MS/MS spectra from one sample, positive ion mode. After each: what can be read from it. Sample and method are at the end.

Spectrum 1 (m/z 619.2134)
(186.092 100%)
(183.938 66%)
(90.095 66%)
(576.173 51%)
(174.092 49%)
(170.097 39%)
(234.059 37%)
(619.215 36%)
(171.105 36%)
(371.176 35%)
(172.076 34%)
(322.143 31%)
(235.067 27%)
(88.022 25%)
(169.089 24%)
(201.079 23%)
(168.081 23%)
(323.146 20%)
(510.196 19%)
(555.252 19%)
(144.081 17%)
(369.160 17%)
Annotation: Fragments with one fitting formula: 144.081 C10H10N+. RT = 1512 s

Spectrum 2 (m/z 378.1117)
(171.105 100%)
(119.086 61%) "C9H11+"
(203.094 55%) "C12H13NO2+•"
(174.092 33%)
(160.076 16%) "C10H10NO+"
(170.097 11%)
(363.117 11%)
(364.089 10%)
(175.099 8%)
(132.081 6%) "C9H10N+"
(172.108 6%)
(299.152 6%)
(91.055 4%) "C7H7+"
(156.080 4%)
(188.071 4%)
(314.177 4%)
(234.059 4%)
(186.092 4%)
(204.098 3%)
(202.087 2%)
Annotation: Best ion formula, uncertain: C17H20N3O5S+. RT = 1512 s

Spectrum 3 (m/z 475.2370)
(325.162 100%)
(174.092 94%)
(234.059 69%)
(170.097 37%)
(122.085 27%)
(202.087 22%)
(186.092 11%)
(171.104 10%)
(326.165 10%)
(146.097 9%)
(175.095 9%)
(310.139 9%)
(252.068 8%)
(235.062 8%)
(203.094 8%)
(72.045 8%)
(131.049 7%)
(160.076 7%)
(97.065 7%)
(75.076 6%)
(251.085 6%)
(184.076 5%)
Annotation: Fragments with one fitting formula: 146.097 C10H12N+, 97.065 C6H9O+, 72.045 C3H6NO+. RT = 1512 s

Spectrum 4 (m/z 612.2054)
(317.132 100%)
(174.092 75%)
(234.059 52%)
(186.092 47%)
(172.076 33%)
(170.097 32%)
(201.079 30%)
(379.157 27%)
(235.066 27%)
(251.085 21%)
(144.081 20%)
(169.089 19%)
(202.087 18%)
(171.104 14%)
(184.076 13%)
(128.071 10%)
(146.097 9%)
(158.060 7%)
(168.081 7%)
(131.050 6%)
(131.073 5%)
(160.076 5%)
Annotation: Fragments with one fitting formula: 146.097 C10H12N+, 144.081 C10H10N+. Tentative formulas, best first: C29H35NNaO12+, score 0.23. RT = 1513 s

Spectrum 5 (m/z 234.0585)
(234.059 100%) "C12H12NO2S+ (precursor)"
(151.058 77%) "C9H11S+ (C3HNO2 lost)"
(184.038 74%)
(119.086 44%) "C9H11+ (C3HNO2S lost)"
(152.066 42%) "C9H12S+•"
(206.064 32%) "C11H12NOS+ (CO lost)"
(174.092 27%)
(170.097 27%)
(185.041 25%)
(93.071 21%) "C7H9+ (C5H3NO2S lost)"
(153.072 19%)
(137.042 15%) "C8H9S+ (C4H3NO2 lost)"
(186.034 15%)
(91.055 15%) "C7H7+ (C5H5NO2S lost)"
(107.086 15%)
(125.043 15%) "C7H9S+ (C5H3NO2 lost)"
(186.092 13%) "C12H12NO+ (OS lost)"
(124.035 11%) "C7H8S+•"
(120.089 9%)
(163.148 9%)
(202.087 9%) "C12H12NO2+ (S lost)"
(121.102 8%)
Annotation: Likely formula C12H11NO2S ([M+H]+, ion C12H12NO2S+). RT = 1513 s.
Ranked candidates: dibenzothiophene sulfone, O=S1(=O)c2ccccc2-c2ccccc21 as [M+NH4]+ (0.08); 4-phenylbenzenesulfonamide, NS(=O)(=O)c1ccc(-c2ccccc2)cc1 as [M+H]+ (0.04); none of these (0.88)

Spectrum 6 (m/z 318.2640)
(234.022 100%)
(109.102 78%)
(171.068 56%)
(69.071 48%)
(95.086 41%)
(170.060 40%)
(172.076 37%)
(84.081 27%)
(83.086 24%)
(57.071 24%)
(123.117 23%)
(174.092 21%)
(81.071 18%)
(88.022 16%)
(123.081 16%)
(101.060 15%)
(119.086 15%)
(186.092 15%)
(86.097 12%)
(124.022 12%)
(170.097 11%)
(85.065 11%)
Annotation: Fragments with one fitting formula: 109.102 C8H13+, 101.060 C5H9O2+, 95.086 C7H11+, 86.097 C5H12N+, 85.065 C5H9O+, 84.081 C5H10N+, 83.086 C6H11+, 81.071 C6H9+, 69.071 C5H9+, 57.071 C4H9+. RT = 1513 s

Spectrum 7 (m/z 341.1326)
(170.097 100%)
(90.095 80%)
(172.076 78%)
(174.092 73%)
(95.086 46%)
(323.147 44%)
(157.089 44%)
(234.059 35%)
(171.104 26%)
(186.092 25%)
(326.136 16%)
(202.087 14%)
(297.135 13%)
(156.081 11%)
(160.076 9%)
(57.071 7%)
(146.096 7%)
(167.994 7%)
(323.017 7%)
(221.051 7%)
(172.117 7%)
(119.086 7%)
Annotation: Fragments with one fitting formula: 156.081 C11H10N+, 119.086 C9H11+, 95.086 C7H11+, 57.071 C4H9+. RT = 1513 s

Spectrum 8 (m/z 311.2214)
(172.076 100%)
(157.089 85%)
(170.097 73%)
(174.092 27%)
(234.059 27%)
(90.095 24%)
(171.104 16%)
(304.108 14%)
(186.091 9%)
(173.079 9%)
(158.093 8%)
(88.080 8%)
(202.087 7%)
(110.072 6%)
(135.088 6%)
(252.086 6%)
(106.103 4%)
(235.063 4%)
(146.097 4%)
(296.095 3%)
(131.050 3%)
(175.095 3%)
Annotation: Fragments with one fitting formula: 110.072 C5H8N3+. RT = 1513 s

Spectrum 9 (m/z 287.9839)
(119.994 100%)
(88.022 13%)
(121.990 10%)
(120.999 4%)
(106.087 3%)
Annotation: Tentative formulas, best first: C6H10NO8S2+, score 0.20. RT = 1514 s

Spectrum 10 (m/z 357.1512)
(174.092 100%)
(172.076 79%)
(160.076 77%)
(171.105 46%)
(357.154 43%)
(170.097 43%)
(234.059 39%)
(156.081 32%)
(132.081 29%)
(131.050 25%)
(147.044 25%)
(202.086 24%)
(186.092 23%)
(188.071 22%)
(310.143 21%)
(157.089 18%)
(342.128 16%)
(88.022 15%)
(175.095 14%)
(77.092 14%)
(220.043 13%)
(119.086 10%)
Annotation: Fragments with one fitting formula: 156.081 C11H10N+, 132.081 C9H10N+, 119.086 C9H11+. RT = 1514 s

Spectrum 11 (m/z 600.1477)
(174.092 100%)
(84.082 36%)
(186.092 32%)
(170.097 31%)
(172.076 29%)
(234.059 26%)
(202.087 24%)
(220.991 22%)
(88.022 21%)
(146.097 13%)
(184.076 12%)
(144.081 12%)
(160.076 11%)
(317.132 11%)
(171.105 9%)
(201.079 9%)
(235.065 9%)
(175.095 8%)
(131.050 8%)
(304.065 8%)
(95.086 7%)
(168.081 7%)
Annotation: Fragments with one fitting formula: 146.097 C10H12N+, 144.081 C10H10N+, 95.086 C7H11+, 84.082 C5H10N+. RT = 1514 s

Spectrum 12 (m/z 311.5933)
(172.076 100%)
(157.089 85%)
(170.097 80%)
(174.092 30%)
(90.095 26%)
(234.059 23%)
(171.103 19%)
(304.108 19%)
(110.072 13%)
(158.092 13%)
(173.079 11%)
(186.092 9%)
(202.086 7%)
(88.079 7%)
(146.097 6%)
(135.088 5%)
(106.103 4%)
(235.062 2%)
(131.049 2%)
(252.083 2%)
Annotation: Fragments with one fitting formula: 110.072 C5H8N3+. RT = 1514 s

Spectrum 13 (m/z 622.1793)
(170.097 100%)
(174.092 59%)
(323.146 35%)
(234.059 34%) "C12H12NO2S+"
(169.089 29%) "C12H11N+•"
(186.092 16%) "C12H12NO+"
(172.076 15%) "C11H10NO+"
(202.087 14%) "C12H12NO2+"
(168.078 13%) "C7H10N3O2+"
(171.102 13%)
(235.066 13%)
(157.089 13%) "C11H11N+•"
(201.079 11%) "C10H9N4O+"
(90.095 10%)
(146.097 9%) "C10H12N+"
(359.095 9%)
(387.170 9%)
(144.081 8%) "C10H10N+"
(184.076 8%)
(324.149 8%)
(343.123 7%)
(252.084 7%) "C8H18N3O2S2+"
Annotation: Tentatively CN(C)c1cccc2c(S(=O)(=O)NC(Cc3cn(S(=O)(=O)c4cccc5c(N(C)C)cccc45)cn3)C(=O)O)cccc12 or a related isomer (C30H31N5O6S2, [M+H]+). RT = 1514 s.
Ranked candidates for C30H31N5O6S2 [M+H]+: CN(C)c1cccc2c(S(=O)(=O)NC(Cc3cn(S(=O)(=O)c4cccc5c(N(C)C)cccc45)cn3)C(=O)O)cccc12 (0.35); CN(C)c1cccc2c(S(=O)(=O)N(C(Cc3cnc[nH]3)C(=O)O)S(=O)(=O)c3cccc4c(N(C)C)cccc34)cccc12 (0.06); none of these (0.59)

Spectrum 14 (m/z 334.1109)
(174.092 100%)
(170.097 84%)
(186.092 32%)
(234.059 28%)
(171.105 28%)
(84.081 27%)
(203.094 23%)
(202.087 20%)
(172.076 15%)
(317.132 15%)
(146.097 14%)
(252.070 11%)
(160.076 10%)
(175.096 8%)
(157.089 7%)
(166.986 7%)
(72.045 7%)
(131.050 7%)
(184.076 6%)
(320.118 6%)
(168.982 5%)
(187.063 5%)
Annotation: Probably not a sample metabolite as such: calcium adduct ion, CaC11H24N3O4S+. RT = 1514 s

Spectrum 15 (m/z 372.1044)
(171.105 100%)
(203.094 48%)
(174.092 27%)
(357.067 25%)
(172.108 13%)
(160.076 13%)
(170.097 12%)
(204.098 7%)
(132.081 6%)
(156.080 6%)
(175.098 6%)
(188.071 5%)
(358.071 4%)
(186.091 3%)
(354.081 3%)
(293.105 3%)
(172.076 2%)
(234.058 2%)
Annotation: Fragments with one fitting formula: 132.081 C9H10N+. RT = 1514 s

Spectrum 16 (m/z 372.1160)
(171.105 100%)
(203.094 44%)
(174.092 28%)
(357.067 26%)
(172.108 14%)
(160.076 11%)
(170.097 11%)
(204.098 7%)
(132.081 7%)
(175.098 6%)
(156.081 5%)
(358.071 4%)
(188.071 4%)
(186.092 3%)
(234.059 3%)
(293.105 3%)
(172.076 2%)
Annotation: Fragments with one fitting formula: 156.081 C11H10N+, 132.081 C9H10N+. RT = 1514 s

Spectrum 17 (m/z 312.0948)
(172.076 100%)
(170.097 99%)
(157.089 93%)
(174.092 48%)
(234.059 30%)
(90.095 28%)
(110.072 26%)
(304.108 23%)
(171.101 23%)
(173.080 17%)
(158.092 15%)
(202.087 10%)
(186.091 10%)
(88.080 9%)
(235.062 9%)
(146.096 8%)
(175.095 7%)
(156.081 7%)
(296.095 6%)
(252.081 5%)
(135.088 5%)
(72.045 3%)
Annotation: Fragments with one fitting formula: 156.081 C11H10N+, 110.072 C5H8N3+. RT = 1515 s

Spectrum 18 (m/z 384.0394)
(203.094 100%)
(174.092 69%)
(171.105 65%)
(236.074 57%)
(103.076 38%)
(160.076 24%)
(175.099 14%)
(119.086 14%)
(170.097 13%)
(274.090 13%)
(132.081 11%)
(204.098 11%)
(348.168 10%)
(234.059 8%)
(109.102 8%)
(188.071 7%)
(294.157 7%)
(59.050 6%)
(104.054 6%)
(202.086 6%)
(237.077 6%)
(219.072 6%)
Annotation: Tentative formulas, best first: C15H14NO9S+, score 0.89. Assuming C15H14NO9S+: peaks explained: 234.059 C12H12NO2S+, 188.071 C11H10NO2+, 160.076 C10H10NO+, 132.081 C9H10N+, 119.086 C9H11+, 59.050 C3H7O+. RT = 1515 s

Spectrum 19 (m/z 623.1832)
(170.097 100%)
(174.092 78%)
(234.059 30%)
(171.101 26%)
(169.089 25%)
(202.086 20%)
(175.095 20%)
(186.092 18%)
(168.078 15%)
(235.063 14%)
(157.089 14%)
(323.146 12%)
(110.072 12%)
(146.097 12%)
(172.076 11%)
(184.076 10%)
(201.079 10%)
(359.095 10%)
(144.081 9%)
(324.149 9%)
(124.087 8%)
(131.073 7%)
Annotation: Best ion formula, uncertain: C30H32N5O6S2+. The selected precursor is its M+1 isotope peak. RT = 1515 s

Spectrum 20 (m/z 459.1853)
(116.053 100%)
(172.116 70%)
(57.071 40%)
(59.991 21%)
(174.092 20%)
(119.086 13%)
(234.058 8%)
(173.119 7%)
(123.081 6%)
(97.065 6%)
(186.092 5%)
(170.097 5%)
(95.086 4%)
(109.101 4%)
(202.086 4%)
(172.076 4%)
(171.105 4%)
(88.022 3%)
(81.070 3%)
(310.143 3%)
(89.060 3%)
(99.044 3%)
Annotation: Fragments with one fitting formula: 123.081 C8H11O+, 119.086 C9H11+, 97.065 C6H9O+, 57.071 C4H9+. Tentative formulas, best first: C26H27N4O2S+, score 0.30. RT = 1515 s

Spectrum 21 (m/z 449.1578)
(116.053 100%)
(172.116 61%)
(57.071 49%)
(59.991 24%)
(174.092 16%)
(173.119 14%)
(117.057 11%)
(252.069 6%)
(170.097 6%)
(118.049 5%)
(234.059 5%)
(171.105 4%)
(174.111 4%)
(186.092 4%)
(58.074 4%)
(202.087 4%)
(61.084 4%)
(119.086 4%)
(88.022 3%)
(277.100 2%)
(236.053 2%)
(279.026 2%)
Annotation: Fragments with one fitting formula: 57.071 C4H9+. RT = 1515 s

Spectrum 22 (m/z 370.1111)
(171.104 100%)
(370.111 59%) "C20H20NO4S+ (precursor)"
(203.094 51%) "C12H13NO2+•"
(174.092 30%)
(355.088 15%) "C19H17NO4S+•"
(160.076 13%) "C10H10NO+"
(170.097 12%)
(291.125 7%)
(172.108 7%)
(175.099 6%)
(132.081 6%) "C9H10N+"
(156.081 6%) "C11H10N+"
(306.149 4%)
(204.097 4%)
(186.092 3%)
(188.070 3%)
(187.100 2%)
(356.092 2%)
Annotation: Tentatively (4-acetylphenyl) 5-(dimethylamino)naphthalene-1-sulfonate, CC(=O)c1ccc(OS(=O)(=O)c2cccc3c(N(C)C)cccc23)cc1 or a related isomer (C20H19NO4S, [M+H]+). Class: Naphthalenes. RT = 1516 s.
Ranked candidates for C20H19NO4S [M+H]+: (4-acetylphenyl) 5-(dimethylamino)naphthalene-1-sulfonate, CC(=O)c1ccc(OS(=O)(=O)c2cccc3c(N(C)C)cccc23)cc1 (0.39); CC(=O)c1cccc(OS(=O)(=O)c2cccc3c(N(C)C)cccc23)c1 (in silico) (0.03); none of these (0.58)

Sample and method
Source given for the study: environmental samples
Material: fracking fluid
Method: amino acid targeted analysis
Title: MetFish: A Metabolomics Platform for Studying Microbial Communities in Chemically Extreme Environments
